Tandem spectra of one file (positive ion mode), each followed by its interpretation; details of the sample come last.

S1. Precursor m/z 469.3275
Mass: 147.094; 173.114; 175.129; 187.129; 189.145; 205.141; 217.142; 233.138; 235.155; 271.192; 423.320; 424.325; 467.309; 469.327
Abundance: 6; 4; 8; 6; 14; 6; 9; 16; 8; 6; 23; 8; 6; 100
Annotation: Not annotated. Eluted at 5.3 min.

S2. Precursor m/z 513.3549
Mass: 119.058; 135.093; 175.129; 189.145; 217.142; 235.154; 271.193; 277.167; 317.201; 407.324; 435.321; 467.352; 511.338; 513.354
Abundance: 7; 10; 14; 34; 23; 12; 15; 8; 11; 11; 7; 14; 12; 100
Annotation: No annotation. Eluted at 5.7 min.

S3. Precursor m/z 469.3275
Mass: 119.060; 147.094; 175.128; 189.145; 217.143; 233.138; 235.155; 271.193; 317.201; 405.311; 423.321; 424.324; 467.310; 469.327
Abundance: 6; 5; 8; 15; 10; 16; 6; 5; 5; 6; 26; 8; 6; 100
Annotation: Precursor loses CH2O2 to 423.321, CH2O2 + H2O to 405.311. Eluted at 5.4 min.

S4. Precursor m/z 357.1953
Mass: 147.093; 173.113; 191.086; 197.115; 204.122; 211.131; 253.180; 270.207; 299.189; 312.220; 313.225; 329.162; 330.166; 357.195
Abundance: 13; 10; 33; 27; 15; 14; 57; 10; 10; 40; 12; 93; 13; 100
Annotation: Unknown. Eluted at 5.1 min.

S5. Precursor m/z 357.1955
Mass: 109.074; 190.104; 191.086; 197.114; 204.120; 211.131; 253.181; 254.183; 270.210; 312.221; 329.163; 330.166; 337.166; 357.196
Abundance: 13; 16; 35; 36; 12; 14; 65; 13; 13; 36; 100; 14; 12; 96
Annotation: Precursor loses C2H4 to 329.163. Eluted at 5.0 min.

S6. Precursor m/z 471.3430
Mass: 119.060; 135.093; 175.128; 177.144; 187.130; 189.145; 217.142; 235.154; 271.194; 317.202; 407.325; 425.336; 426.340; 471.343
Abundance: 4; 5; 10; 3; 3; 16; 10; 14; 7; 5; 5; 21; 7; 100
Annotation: Precursor loses CH2O2 to 425.336. Eluted at 5.1 min.

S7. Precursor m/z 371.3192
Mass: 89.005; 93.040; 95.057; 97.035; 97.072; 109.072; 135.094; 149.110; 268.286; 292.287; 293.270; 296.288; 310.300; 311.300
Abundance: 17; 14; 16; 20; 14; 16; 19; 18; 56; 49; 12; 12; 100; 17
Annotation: Precursor loses C6H6 to 293.270. Eluted at 5.2 min.

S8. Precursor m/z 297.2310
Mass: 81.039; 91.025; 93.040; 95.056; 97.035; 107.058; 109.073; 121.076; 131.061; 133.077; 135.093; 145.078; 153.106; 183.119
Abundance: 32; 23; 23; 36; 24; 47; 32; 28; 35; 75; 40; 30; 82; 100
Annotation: Small ions: 121.076 C7H9N2+. Eluted at 5.4 min.

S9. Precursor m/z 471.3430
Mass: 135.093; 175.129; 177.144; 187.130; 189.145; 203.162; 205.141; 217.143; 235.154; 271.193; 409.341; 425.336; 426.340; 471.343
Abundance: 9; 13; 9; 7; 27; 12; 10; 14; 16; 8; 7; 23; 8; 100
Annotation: Precursor loses CH2O2 to 425.336. Eluted at 5.2 min.

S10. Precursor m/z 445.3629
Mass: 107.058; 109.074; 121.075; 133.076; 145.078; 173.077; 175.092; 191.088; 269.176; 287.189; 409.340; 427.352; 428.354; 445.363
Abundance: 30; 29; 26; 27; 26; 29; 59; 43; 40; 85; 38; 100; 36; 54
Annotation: Precursor loses H2O to 427.352, 2 H2O to 409.340. Eluted at 5.5 min.

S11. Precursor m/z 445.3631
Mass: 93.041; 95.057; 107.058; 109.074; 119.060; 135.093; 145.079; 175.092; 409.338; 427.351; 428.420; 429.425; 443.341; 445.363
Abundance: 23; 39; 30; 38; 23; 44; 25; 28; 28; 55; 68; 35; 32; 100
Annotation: Precursor loses H2O to 427.351. Small ions: 119.060 C7H7N2+. Eluted at 5.6 min.

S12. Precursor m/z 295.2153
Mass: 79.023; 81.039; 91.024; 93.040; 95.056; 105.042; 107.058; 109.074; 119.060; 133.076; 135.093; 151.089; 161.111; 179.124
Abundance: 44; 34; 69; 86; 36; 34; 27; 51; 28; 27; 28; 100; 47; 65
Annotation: No confident match or formula. Eluted at 5.2 min.

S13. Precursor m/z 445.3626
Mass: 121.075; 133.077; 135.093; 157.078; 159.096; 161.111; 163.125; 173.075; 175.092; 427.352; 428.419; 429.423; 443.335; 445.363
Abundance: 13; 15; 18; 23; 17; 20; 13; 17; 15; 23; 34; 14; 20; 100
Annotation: Precursor loses H2O to 427.352. Eluted at 5.7 min.

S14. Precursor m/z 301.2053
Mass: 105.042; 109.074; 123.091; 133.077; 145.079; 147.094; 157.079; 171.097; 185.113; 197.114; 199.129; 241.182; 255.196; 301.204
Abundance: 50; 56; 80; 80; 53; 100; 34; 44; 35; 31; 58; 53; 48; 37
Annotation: Small ions: 123.091 C7H11N2+. Eluted at 5.1 min.

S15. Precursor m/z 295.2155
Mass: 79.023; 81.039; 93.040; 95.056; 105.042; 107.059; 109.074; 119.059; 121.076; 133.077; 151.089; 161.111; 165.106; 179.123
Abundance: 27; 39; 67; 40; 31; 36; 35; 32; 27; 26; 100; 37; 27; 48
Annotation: Small ions: 121.076 C7H9N2+. Eluted at 5.2 min.

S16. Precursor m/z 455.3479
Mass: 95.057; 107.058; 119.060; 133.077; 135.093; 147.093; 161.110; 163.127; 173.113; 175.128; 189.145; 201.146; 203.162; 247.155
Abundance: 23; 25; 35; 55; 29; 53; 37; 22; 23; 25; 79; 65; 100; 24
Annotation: Unknown. Eluted at 5.8 min.

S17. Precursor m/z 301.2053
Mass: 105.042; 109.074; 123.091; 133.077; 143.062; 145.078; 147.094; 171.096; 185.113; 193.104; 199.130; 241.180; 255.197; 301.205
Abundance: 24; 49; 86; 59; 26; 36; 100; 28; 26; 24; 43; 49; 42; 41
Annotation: Small ions: 123.091 C7H11N2+. Eluted at 5.0 min.

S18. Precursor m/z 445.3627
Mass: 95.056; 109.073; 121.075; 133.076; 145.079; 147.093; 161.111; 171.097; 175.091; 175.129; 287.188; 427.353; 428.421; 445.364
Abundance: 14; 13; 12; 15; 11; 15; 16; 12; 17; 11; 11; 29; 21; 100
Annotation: Not annotated. Eluted at 5.6 min.

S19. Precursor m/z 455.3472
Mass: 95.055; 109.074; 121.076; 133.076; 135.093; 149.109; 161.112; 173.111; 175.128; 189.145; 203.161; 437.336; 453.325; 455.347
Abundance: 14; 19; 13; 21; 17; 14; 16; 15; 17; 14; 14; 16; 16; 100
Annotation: Precursor loses H2O to 437.336. Small ions: 121.076 C7H9N2+. Eluted at 5.5 min.

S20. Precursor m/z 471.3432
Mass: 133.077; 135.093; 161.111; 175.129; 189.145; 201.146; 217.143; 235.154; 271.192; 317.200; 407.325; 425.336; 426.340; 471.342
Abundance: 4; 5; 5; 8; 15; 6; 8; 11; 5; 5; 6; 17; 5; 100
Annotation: Precursor loses CH2O2 to 425.336, CH2O2 + H2O to 407.325. Eluted at 5.1 min.

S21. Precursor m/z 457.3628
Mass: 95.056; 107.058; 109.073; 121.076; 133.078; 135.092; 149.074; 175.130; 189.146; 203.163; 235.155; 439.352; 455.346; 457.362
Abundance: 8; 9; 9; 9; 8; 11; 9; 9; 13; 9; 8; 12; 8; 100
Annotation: Precursor loses H2O to 439.352. Small ions: 135.092 C8H11N2+, 121.076 C7H9N2+. Eluted at 5.3 min.

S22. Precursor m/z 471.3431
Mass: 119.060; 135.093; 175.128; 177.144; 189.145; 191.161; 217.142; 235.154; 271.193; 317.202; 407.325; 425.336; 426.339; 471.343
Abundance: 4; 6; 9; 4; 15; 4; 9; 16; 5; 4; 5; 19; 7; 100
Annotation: Precursor loses CH2O2 to 425.336, CH2O2 + H2O to 407.325. Small ions: 119.060 C7H7N2+. Eluted at 5.2 min.

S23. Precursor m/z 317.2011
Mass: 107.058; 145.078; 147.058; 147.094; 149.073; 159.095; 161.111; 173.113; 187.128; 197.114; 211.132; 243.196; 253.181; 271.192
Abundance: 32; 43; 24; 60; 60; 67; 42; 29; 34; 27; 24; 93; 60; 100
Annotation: Unknown. Eluted at 5.1 min.

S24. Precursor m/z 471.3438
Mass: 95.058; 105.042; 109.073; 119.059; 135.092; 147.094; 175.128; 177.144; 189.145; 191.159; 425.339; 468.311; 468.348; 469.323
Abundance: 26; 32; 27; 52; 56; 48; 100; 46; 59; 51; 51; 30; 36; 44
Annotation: Small ions: 135.092 C8H11N2+. Eluted at 5.5 min.

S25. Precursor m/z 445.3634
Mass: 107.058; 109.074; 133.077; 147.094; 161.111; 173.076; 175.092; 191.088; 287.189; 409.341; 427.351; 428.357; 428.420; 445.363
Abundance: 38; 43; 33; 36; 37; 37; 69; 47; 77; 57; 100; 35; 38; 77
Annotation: Precursor loses H2O to 427.351, 2 H2O to 409.341. Eluted at 5.5 min.

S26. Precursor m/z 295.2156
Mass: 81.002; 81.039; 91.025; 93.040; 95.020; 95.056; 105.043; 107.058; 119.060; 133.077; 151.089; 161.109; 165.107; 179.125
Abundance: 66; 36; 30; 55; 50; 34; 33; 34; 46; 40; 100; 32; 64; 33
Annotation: Unassigned. Eluted at 5.2 min.

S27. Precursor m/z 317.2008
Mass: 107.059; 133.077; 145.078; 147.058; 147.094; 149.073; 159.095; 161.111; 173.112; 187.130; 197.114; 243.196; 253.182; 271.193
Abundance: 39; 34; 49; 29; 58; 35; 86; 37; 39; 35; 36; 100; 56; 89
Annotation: Not annotated. Eluted at 5.1 min.

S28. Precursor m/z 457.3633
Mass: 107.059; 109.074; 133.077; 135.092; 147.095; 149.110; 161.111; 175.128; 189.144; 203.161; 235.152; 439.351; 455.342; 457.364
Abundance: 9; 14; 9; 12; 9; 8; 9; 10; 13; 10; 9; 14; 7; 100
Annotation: Precursor loses H2O to 439.351. Small ions: 135.092 C8H11N2+. Eluted at 5.3 min.

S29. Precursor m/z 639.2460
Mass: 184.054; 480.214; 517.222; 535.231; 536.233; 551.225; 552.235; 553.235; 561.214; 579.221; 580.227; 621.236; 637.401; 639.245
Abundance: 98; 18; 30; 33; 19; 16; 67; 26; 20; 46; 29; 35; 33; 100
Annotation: Likely formula C35H34N4O8 ([M+H]+, ion C35H35N4O8+). Eluted at 5.6 min.

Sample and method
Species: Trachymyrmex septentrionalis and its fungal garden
Mass spectrometer: impact HD
Sample metadata: latitude and longitude as deposited: 39.92 N, 74.52 W; extract: dichloromethane:methanol 2:1; material: fungus garden
Title: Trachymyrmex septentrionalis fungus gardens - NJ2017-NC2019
